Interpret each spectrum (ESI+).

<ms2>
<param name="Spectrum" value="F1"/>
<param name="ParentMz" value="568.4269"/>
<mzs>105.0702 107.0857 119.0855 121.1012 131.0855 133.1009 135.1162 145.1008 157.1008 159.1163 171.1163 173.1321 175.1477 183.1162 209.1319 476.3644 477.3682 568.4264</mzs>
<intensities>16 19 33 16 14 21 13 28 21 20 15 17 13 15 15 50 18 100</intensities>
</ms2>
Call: By mass alone: 173.1321 C13H17+, 171.1163 C13H15+, 159.1163 C12H15+, 157.1008 C12H13+, 145.1008 C11H13+, 135.1162 C10H15+, 133.1009 C10H13+, 131.0855 C10H11+, 121.1012 C9H13+, 119.0855 C9H11+, 107.0857 C8H11+, 105.0702 C8H9+. Formula candidates: C36H59NO2P+, score 0.13. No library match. It comes off at 1036 s.

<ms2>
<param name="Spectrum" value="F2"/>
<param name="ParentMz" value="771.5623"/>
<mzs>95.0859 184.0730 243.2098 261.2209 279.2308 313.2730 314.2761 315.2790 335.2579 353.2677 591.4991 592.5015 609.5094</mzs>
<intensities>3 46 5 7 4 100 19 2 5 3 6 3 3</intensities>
<assignment>"" "C5H15NO4P+" "C18H27+" "C18H29O+" "" "C19H37O3+" "" "" "C21H35O3+" "" "" "" ""</assignment>
</ms2>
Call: Probably PC 34:4, C42H76NO8P, as [M+NH4]+. A better scan would help confirm this. It comes off at 1065 s.

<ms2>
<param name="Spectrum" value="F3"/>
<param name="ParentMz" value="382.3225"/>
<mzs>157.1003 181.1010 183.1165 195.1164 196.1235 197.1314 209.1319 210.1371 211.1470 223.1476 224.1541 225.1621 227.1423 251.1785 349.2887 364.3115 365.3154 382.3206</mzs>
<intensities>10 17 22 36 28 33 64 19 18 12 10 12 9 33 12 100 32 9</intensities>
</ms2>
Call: Losses from the precursor: H2O to 364.3115. No formula scored well. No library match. It comes off at 1069 s.

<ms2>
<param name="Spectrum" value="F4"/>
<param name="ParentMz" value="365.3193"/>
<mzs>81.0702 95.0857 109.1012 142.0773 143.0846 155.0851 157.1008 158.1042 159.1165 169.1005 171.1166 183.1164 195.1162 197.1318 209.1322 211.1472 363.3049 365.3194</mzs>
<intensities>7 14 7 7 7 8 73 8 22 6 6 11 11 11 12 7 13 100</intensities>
<assignment>"C6H9+" "C7H11+" "C8H13+" "" "C11H11+" "C12H11+" "C12H13+" "" "C12H15+" "C13H13+ (loss of C14H28)" "C13H15+ (loss of C14H26)" "C14H15+ (loss of C13H26)" "C15H15+ (loss of C12H26)" "C15H17+ (loss of C12H24)" "C16H17+ (loss of C11H24)" "C16H19+ (loss of C11H22)" "" "C27H41+ (precursor)"</assignment>
</ms2>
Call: Ion formula probably C27H41+. It comes off at 1070 s.

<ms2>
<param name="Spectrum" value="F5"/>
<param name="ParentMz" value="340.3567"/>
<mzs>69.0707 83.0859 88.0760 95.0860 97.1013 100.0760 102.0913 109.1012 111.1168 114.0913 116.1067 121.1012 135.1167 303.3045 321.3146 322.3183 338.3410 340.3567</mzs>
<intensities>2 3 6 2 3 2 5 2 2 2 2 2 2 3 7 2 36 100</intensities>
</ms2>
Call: Likely formula C22H45NO ([M+H]+, ion C22H46NO+). It comes off at 1076 s.

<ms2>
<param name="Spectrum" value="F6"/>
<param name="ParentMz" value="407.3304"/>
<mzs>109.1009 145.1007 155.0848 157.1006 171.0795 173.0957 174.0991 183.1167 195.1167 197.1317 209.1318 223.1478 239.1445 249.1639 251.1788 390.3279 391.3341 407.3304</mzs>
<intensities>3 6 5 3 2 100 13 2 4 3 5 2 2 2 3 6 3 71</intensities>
<assignment>"" "C11H13+" "C12H11+" "" "" "C12H13O+" "" "" "" "" "C16H17+ (loss of C13H26O)" "" "" "" "" "" "" "C29H43O+ (precursor)"</assignment>
</ms2>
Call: Ion formula probably C29H43O+. It comes off at 1078 s.
Candidates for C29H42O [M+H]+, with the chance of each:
CCC(C=CC(C)C1CCC2C3=C(CCC21C)C1(C)CCC(=O)C=C1C=C3)C(C)C, p=43%
CC(CCC(C)C1CCC2C3=C(CCC21C)C1(C)CCC(=O)C=C1C=C3)C1CC1C (in silico), p=4%
not listed, p=53%

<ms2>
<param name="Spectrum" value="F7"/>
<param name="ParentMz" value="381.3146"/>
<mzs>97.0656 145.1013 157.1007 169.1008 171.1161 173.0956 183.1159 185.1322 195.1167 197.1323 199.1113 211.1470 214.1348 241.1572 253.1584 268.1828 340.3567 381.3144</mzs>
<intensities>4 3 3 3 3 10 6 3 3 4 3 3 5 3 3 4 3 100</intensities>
<assignment>"C6H9O+" "C11H13+" "C12H13+" "C13H13+" "C13H15+" "C12H13O+" "C14H15+ (loss of C13H26O)" "C14H17+ (loss of C13H24O)" "C15H15+ (loss of C12H26O)" "C15H17+ (loss of C12H24O)" "C14H15O+ (loss of C13H26)" "C16H19+ (loss of C11H22O)" "C15H18O+•" "" "C18H21O+ (loss of C9H20)" "C19H24O+•" "" "C27H41O+ (precursor)"</assignment>
</ms2>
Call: Ion formula probably C27H41O+. The call may need more than this one scan. It comes off at 1079 s.
Candidates, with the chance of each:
Secalciferol, C=C1CCC(O)CC1=CC=C1CCCC2(C)C1CCC2C(C)CCC(O)C(C)(C)O as [M+H-2H2O]+, p=8%
C=C(C)CC=CC(C)C1CCC2C3=CC=C4CC(O)CCC4(C)C3CCC21C as [M+H]+, p=7%
22,25-dihydroxyvitamin D3, C=C1CCC(O)CC1=CC=C1CCCC2(C)C1CCC2C(C)C(O)CCC(C)(C)O as [M+H-2H2O]+, p=3%
CC(C=CC1CC1C)C1CCC2C3=CC=C4CC(O)CCC4(C)C3CCC21C as [M+H]+, p=3%
not listed, p=79%

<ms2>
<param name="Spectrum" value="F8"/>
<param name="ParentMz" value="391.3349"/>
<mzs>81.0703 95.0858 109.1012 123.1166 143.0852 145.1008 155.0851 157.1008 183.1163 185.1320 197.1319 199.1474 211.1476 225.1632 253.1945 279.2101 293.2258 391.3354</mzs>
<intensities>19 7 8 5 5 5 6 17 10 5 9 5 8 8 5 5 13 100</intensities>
<assignment>"C6H9+" "C7H11+" "C8H13+" "C9H15+" "C11H11+" "C11H13+" "C12H11+" "C12H13+" "C14H15+" "C14H17+" "C15H17+ (loss of C14H26)" "C15H19+ (loss of C14H24)" "C16H19+ (loss of C13H24)" "C17H21+ (loss of C12H22)" "C19H25+ (loss of C10H18)" "C21H27+ (loss of C8H16)" "C22H29+ (loss of C7H14)" "C29H43+ (precursor)"</assignment>
</ms2>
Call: Ion formula probably C29H43+. Class: Steroids and steroid derivatives. It comes off at 1082 s.

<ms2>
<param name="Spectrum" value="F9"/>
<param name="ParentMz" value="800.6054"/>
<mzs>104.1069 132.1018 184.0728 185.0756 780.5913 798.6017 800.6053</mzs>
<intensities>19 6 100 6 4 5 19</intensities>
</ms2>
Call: By mass alone: 132.1018 C6H14NO2+, 104.1069 C5H14NO+. No formula scored well. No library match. It comes off at 1087 s.

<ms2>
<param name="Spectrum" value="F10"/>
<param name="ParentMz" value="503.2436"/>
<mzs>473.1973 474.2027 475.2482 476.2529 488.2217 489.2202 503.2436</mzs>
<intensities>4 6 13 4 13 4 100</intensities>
<assignment>"C30H25N4O2+ (loss of C2H6)" "C30H26N4O2+•" "C31H31N4O+ (loss of CO)" "" "C31H28N4O2+•" "" "C32H31N4O2+ (precursor)"</assignment>
</ms2>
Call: Ion formula probably C32H31N4O2+. It comes off at 1103 s.

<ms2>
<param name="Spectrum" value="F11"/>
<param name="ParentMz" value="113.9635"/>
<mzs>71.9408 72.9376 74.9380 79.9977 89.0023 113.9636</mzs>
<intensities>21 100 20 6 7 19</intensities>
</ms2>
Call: Reads as inorganic or metal-containing ion. It comes off at 1328 s.

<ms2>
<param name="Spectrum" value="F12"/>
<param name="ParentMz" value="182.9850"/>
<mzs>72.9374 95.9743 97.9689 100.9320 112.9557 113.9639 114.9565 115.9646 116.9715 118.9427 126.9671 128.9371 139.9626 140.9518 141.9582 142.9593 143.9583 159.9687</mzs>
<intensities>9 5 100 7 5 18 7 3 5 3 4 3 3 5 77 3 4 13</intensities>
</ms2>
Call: Reads as inorganic or metal-containing ion. It comes off at 1341 s.

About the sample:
Source: Lamellodysidea (sponge)
Study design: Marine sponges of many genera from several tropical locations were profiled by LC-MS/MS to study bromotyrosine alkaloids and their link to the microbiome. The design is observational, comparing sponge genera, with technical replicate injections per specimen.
This injection: extract: dichloromethane-methanol (1:1); material: frozen sponge tissue; method: C18 reversed phase, positive ESI, Bruker ImpactII Qq-TOF; setting: Solomon Islands
Dataset: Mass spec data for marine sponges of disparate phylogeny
